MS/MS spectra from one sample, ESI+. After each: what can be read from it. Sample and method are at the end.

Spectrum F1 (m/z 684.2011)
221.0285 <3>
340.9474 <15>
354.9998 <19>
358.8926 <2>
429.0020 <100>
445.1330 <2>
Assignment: Likely siloxane background ion. This scan alone may not settle the call. It comes off at 21.6 min.

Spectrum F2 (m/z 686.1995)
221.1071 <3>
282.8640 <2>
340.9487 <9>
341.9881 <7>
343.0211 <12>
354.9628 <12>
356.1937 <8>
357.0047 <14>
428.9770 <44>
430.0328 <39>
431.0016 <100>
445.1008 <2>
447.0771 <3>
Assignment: Likely siloxane background ion. This scan alone may not settle the call. It comes off at 21.6 min.

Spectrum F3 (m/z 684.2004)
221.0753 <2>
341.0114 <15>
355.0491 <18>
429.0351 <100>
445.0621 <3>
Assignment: Likely siloxane background ion. This scan alone may not settle the call. It comes off at 21.8 min.

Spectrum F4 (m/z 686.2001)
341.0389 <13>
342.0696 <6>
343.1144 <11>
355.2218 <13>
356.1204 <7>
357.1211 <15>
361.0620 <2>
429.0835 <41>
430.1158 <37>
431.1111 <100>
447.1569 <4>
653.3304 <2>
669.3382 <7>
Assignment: Likely siloxane background ion. This scan alone may not settle the call. It comes off at 21.8 min.

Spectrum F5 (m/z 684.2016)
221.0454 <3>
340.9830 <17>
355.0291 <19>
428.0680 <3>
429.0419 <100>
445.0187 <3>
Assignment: Likely siloxane background ion. This scan alone may not settle the call. It comes off at 21.9 min.

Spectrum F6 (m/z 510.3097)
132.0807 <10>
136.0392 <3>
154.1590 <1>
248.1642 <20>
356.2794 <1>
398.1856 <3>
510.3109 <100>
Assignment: Likely Cyasorb, CCCCCCCCOc1ccc(-c2nc(-c3ccc(C)cc3C)nc(-c3ccc(C)cc3C)n2)c(O)c1 (C33H39N3O2, [M+H]+). It comes off at 22.3 min.
Assigned peaks: 132.0807: C9H10N+; 136.0392: C7H6NO2+; 154.1590: C10H20N+; 248.1642: C15H22NO2+; 398.1856: C25H24N3O2+; 510.3109: precursor
Structure candidates for C33H39N3O2 [M+H]+, most likely first: Cyasorb, CCCCCCCCOc1ccc(-c2nc(-c3ccc(C)cc3C)nc(-c3ccc(C)cc3C)n2)c(O)c1, p=0.82; CCCCC(CC)COc1ccc(-c2nc(-c3ccc(C)cc3C)nc(-c3ccc(C)cc3C)n2)c(O)c1, p=0.03; other, p=0.15

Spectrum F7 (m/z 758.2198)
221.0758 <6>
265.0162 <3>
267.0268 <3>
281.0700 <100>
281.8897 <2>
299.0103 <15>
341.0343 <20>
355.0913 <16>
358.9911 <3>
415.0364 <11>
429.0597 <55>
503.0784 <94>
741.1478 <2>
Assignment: Likely siloxane background ion. This scan alone may not settle the call. It comes off at 22.4 min.

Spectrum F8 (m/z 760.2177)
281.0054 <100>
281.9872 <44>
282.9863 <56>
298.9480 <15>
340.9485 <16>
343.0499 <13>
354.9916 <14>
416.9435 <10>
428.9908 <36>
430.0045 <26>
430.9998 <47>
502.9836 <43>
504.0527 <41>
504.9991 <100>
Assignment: Likely siloxane background ion. This scan alone may not settle the call. It comes off at 22.4 min.

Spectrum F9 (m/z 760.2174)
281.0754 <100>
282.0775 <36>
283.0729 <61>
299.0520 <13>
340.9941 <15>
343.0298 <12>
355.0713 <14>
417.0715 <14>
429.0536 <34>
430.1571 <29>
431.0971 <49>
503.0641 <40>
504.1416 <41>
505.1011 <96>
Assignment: Likely siloxane background ion. This scan alone may not settle the call. It comes off at 22.6 min.

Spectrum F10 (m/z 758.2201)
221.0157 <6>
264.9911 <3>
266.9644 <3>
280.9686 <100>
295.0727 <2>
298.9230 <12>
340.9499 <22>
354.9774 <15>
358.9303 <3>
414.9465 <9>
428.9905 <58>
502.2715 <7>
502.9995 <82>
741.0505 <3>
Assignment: Likely siloxane background ion. This scan alone may not settle the call. It comes off at 22.7 min.

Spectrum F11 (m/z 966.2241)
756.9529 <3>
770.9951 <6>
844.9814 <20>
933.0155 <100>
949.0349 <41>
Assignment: Likely siloxane background ion. This scan alone may not settle the call. It comes off at 23.0 min.

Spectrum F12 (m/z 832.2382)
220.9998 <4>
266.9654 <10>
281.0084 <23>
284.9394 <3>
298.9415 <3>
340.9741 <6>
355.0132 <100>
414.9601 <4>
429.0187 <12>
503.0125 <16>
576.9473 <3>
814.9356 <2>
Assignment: Likely siloxane background ion. This scan alone may not settle the call. It comes off at 23.2 min.

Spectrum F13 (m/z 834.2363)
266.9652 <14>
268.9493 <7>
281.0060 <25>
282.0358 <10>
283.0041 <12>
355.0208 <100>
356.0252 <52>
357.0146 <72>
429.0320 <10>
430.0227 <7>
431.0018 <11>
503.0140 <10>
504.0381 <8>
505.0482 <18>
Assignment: Likely siloxane background ion. This scan alone may not settle the call. It comes off at 23.2 min.

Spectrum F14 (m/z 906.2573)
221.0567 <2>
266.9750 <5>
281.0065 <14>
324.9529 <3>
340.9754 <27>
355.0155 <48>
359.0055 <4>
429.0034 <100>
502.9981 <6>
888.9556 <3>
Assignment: Likely siloxane background ion. This scan alone may not settle the call. It comes off at 24.0 min.

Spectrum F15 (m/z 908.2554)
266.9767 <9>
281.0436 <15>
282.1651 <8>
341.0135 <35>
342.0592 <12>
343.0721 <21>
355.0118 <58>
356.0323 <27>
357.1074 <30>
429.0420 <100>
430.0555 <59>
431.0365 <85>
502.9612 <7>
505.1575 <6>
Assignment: Likely siloxane background ion. This scan alone may not settle the call. It comes off at 24.0 min.

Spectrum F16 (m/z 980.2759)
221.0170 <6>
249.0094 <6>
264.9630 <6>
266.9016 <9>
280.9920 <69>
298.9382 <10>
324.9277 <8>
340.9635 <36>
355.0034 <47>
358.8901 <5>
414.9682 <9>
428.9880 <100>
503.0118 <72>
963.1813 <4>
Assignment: Likely siloxane background ion. This scan alone may not settle the call. It comes off at 24.4 min.

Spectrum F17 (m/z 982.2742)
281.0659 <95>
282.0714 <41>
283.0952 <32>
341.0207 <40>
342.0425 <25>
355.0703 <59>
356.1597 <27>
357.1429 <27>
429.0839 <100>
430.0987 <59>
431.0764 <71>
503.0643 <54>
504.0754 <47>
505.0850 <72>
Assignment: Likely siloxane background ion. This scan alone may not settle the call. It comes off at 24.4 min.

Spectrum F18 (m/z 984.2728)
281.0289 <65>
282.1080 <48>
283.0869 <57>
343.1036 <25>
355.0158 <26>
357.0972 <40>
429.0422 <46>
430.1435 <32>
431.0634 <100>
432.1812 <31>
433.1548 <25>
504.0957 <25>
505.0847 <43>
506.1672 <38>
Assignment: Likely siloxane background ion. This scan alone may not settle the call. It comes off at 24.6 min.

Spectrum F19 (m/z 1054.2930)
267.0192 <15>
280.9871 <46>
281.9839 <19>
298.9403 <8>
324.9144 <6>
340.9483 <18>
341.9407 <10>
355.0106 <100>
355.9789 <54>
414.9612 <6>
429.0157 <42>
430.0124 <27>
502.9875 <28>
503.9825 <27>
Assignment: Likely siloxane background ion. This scan alone may not settle the call. It comes off at 24.8 min.

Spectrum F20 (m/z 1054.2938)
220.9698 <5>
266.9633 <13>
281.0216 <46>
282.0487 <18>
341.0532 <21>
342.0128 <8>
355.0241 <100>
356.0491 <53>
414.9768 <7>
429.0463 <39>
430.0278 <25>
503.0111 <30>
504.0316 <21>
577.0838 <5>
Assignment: Likely siloxane background ion. This scan alone may not settle the call. It comes off at 25.0 min.

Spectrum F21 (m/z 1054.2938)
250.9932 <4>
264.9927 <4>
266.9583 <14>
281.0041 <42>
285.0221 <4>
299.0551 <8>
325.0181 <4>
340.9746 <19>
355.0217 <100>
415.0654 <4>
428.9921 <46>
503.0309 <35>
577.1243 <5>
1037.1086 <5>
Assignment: Likely siloxane background ion. This scan alone may not settle the call. It comes off at 25.0 min.

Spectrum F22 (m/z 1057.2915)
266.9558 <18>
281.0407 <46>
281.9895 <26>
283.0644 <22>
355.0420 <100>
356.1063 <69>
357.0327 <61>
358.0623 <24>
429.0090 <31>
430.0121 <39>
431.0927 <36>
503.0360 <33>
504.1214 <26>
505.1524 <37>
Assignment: Likely siloxane background ion. This scan alone may not settle the call. It comes off at 25.0 min.

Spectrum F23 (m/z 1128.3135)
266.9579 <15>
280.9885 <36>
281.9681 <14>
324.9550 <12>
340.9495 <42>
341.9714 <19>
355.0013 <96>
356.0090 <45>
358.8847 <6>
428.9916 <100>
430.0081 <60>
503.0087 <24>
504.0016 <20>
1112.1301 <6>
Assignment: Likely siloxane background ion. This scan alone may not settle the call. It comes off at 25.2 min.

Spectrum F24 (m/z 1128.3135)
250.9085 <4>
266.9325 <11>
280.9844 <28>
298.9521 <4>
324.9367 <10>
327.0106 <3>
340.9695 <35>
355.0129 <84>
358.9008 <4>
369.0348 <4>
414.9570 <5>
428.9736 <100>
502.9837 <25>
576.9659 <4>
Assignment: Likely siloxane background ion. This scan alone may not settle the call. It comes off at 25.2 min.

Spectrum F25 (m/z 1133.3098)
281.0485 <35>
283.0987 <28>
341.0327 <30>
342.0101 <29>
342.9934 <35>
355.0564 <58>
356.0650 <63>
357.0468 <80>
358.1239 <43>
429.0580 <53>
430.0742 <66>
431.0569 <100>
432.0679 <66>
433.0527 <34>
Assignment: Likely siloxane background ion. This scan alone may not settle the call. It comes off at 25.2 min.

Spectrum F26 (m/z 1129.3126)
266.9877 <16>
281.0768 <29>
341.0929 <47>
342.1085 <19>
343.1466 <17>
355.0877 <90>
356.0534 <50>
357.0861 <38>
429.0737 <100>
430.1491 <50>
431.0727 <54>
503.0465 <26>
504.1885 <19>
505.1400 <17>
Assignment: Likely siloxane background ion. This scan alone may not settle the call. It comes off at 25.4 min.

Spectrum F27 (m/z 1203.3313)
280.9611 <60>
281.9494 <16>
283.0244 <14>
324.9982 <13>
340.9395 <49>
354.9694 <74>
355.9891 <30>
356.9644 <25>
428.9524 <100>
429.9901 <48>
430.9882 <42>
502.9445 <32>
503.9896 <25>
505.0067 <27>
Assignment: Likely siloxane background ion. This scan alone may not settle the call. It comes off at 25.6 min.

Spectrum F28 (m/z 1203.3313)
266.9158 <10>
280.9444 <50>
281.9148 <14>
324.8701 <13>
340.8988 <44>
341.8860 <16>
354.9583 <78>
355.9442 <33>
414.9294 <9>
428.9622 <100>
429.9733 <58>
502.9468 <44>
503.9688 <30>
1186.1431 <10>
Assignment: Likely siloxane background ion. This scan alone may not settle the call. It comes off at 25.6 min.

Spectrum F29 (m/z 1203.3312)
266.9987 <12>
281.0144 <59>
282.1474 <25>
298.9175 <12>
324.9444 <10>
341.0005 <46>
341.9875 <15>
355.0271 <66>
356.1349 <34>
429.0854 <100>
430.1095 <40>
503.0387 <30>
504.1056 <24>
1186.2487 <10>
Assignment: Likely siloxane background ion. This scan alone may not settle the call. It comes off at 25.7 min.

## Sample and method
MS platform: LTQ Velos ETD
Method: LC-MS/MS lipidomics positive mode
Run type: blank
Title: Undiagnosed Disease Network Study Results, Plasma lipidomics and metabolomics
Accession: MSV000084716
